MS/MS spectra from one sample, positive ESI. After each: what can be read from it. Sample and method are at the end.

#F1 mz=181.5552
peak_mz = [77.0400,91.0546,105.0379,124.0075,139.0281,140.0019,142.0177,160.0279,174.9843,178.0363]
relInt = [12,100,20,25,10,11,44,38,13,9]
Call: No annotation. Eluted at 108 s.

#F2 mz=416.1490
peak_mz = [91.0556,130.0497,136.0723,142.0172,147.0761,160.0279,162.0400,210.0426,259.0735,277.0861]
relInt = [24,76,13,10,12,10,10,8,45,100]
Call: By mass alone: 147.0761 C5H11N2O3+, 130.0497 C5H8NO3+. Eluted at 108 s.

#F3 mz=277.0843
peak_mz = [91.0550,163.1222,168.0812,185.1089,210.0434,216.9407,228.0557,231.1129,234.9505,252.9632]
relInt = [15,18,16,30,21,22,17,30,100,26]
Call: Reads as inorganic or metal-containing ion. This scan alone may not settle the call. Eluted at 106 s.

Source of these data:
Sample origin: Homo sapiens
Mass spectrometer: impact
Study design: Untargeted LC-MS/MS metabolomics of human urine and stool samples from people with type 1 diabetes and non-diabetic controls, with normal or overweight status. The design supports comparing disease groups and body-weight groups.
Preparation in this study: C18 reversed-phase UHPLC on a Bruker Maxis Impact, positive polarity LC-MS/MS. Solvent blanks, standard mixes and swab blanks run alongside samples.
Material: Urine
Method: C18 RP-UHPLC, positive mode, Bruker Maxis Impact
Clinical group: non-type 1 diabetes
Title: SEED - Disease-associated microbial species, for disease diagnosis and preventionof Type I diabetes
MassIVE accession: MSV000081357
